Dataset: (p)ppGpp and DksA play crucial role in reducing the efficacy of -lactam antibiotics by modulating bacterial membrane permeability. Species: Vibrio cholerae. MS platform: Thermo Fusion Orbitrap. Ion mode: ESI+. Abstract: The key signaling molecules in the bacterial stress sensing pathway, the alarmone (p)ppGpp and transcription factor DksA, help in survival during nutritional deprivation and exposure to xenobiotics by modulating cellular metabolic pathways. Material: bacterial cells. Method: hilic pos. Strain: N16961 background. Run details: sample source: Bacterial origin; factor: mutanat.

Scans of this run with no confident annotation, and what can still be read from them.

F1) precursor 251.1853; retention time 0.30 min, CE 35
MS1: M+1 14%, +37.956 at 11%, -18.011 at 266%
{122.1509, 43}
{117.0916, 94} (C6H13O2+)
{64.9677, 46}
{59.0496, 999} (C3H7O+)
{57.0338, 171} (C3H5O+)
Interpretation: Tentatively Tetrapropylene glycol, CC(O)COC(C)COC(C)COC(C)CO or a related isomer (C12H26O5, [M+H]+). Class: Organooxygen compounds. Estimated probability 0.51.
Structure candidates for C12H26O5 [M+H]+, most likely first: Tetrapropylene glycol, CC(O)COC(C)COC(C)COC(C)CO, p=0.32 | CC(O)COCC(C)OC(C)COCC(C)O, p=0.07 | 1-[2-[2-(2-hydroxypropoxy)propoxy]propoxy]propan-2-ol, CC(O)COCC(C)OCC(C)OCC(C)O, p=0.06 | 3-[3-[3-(3-hydroxypropoxy)propoxy]propoxy]propan-1-ol, OCCCOCCCOCCCOCCCO, p=0.04 | none of these, p=0.51

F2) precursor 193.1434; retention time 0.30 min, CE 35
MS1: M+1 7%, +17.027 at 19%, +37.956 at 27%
{130.8771, 52}
{113.8527, 49}
{59.0495, 999} (C3H7O+)
{57.0338, 52} (C3H5O+)
{53.0547, 40}
Interpretation: C9H21O4+; most likely C9H20O4 as [M+H]+. No structure assigned. Estimated probability 0.72.
Structure candidates for C9H20O4 [M+H]+, most likely first: 2-[2-(2-hydroxypropoxy)propoxy]propan-1-ol, CC(O)COC(C)COC(C)CO, p=0.30 | CC(CO)OCCCOCCCO (in silico), p=0.03 | none of these, p=0.67

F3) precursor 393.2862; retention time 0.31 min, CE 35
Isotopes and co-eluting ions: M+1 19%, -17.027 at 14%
{376.2611, 999} (C21H34N3O3+ (NH3 lost))
{310.3318, 61}
{302.1876, 114}
{282.0370, 61}
{112.8963, 506}
{88.0709, 55}
{78.0434, 67}
Interpretation: Composition C21H37N4O3+; not identified further. This scan alone may not settle the call. Estimated probability 0.92.

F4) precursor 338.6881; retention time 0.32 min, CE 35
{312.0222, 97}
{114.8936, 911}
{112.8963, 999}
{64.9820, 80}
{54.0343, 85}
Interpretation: Likely inorganic or metal-containing ion. This scan alone may not settle the call. Estimated probability 0.78.

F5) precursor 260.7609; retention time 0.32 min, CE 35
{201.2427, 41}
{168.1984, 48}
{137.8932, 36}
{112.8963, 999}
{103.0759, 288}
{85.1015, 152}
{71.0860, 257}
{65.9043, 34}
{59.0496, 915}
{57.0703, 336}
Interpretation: No confident formula. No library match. The spectrum may be mixed.

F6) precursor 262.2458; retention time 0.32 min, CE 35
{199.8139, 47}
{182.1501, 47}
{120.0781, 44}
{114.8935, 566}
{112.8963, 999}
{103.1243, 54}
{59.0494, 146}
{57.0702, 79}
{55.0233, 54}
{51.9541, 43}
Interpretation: Composition C15H33O3+; not identified further. The selected precursor is its M+1 isotope peak. The spectrum may be mixed.

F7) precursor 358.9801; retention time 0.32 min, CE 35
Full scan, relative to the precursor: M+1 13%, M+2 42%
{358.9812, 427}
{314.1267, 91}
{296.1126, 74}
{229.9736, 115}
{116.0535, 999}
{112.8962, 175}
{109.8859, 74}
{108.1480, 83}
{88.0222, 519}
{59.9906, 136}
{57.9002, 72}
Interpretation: Likely aluminium adduct ion: AlC15H8O7S+. Estimated probability 0.62.

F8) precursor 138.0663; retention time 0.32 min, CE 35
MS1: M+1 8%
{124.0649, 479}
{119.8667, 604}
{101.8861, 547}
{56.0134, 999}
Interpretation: Composition C6H8N3O+; not identified further. Much of the strong signal is not assigned to this ion.

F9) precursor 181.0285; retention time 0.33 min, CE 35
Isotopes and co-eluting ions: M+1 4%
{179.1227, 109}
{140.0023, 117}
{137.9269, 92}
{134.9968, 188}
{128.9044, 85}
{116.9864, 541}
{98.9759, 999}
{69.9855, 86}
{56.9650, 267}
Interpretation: Likely inorganic or metal-containing ion. Estimated probability 0.80.

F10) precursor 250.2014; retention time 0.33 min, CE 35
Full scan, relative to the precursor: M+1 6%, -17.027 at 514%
{223.8170, 55}
{210.1382, 61}
{197.0803, 60}
{168.8943, 56}
{157.1230, 142} (C9H17O2+ (C3H11NO2 lost))
{152.0484, 68}
{115.0761, 74} (C6H11O2+)
{99.0808, 118} (C6H11O+)
{83.9717, 61}
{77.1040, 50}
{59.0496, 389} (C3H7O+)
{57.0339, 999} (C3H5O+)
Interpretation: Tentative composition C12H28NO4+. Estimated probability 0.67.
Structure candidates for C12H24O4 [M+NH4]+, most likely first: C=CCOCC(C)OCC(C)OCC(C)O, p=0.31 | 2-[2-(2-prop-2-enoxypropoxy)propoxy]propan-1-ol, C=CCOC(C)COC(C)COC(C)CO, p=0.05 | none of these, p=0.64

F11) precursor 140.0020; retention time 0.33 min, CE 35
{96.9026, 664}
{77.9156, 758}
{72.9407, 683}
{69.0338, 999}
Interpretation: Likely inorganic or metal-containing ion. Estimated probability 0.65.

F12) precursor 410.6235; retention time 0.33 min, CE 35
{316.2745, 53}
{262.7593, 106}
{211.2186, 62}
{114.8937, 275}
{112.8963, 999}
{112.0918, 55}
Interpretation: Likely inorganic or metal-containing ion. This scan alone may not settle the call. Estimated probability 0.78.

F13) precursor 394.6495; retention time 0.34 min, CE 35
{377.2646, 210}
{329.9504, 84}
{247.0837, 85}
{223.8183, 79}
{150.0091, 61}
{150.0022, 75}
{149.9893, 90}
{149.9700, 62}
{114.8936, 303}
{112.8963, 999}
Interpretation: Likely inorganic or metal-containing ion. This scan alone may not settle the call. Estimated probability 0.78.

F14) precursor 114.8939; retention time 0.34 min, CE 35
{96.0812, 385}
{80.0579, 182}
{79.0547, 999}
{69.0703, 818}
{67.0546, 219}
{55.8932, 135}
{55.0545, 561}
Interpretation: No confident formula. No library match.

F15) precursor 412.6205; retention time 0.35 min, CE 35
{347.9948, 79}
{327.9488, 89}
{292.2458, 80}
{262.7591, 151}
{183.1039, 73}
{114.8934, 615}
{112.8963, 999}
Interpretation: Likely inorganic or metal-containing ion. This scan alone may not settle the call. Estimated probability 0.78.

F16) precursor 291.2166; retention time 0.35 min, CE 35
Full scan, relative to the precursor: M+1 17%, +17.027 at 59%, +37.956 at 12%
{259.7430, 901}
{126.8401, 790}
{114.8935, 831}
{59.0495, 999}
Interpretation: Tentative composition C15H31O5+. Much of the strong signal is not assigned to this ion.

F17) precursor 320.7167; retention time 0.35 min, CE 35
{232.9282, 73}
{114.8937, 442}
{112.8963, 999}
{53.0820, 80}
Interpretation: Likely inorganic or metal-containing ion. Estimated probability 0.65.

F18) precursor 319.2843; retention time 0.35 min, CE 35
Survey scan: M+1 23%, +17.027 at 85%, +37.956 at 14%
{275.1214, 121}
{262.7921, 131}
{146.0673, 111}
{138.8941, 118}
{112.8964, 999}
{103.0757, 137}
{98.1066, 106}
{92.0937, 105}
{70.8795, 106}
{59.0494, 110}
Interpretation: No confident formula. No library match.

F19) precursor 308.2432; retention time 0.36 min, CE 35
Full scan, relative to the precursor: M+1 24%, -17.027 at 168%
{261.9348, 158}
{194.7742, 190}
{187.1669, 173}
{157.1232, 275} (C9H17O2+)
{148.0910, 148}
{114.9039, 159}
{112.8963, 257}
{78.9354, 155}
{59.0494, 356} (C3H7O+)
{57.0339, 999} (C3H5O+)
Interpretation: Tentative composition C15H34NO5+. This scan alone may not settle the call. Estimated probability 0.83.

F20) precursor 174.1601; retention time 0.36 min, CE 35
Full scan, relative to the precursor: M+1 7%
{174.1607, 152} (precursor)
{105.9802, 96}
{100.0762, 999} (C5H10NO+ (C3H10N2 lost))
{72.0447, 76} (C3H6NO+)
{58.0654, 81} (C3H8N+)
{53.0504, 117}
Interpretation: C8H20N3O+; most likely C8H19N3O as [M+H]+. No structure assigned. Class: Carboxylic acids and derivatives. Estimated probability 0.89.

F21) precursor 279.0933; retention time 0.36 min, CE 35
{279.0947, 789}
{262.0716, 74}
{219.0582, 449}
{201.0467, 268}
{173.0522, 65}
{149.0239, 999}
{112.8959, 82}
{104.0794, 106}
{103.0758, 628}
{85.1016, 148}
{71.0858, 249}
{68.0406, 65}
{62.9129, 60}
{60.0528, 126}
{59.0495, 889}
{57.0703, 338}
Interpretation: Tentative composition C18H16OP+. The spectrum may be mixed.

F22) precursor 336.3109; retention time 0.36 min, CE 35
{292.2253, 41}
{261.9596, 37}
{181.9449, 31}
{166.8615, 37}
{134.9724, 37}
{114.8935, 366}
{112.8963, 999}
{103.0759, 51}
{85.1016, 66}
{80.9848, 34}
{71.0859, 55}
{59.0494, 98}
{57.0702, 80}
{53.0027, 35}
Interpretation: Tentative composition C18H42NO4+. Much of the strong signal is not assigned to this ion. The spectrum may be mixed.

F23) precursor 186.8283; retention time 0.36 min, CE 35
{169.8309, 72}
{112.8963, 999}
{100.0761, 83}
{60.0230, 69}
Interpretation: Likely inorganic or metal-containing ion. Estimated probability 0.65.

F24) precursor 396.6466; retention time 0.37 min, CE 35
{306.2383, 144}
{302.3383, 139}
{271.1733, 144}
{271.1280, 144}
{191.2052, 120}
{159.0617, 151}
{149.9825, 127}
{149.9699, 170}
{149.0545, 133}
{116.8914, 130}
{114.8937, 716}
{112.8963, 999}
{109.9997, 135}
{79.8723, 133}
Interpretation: Likely inorganic or metal-containing ion. Estimated probability 0.80.

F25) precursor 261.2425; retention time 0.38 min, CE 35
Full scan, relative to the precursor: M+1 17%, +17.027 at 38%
{166.0549, 42}
{120.9028, 43}
{112.8963, 999}
{103.0759, 368} (C5H11O2+)
{85.1017, 199} (C6H13+)
{71.0859, 254} (C5H11+)
{59.0495, 944} (C3H7O+)
{57.0703, 242} (C4H9+)
Interpretation: C15H33O3+; most likely C15H32O3 as [M+H]+. No structure assigned. Class: Organooxygen compounds. Estimated probability 0.96.
Structure candidates for C15H32O3 [M+H]+, most likely first: 1-[2-(2-methoxyethoxy)ethoxy]decane, CCCCCCCCCCOCCOCCOC, p=0.45 | none of these, p=0.55
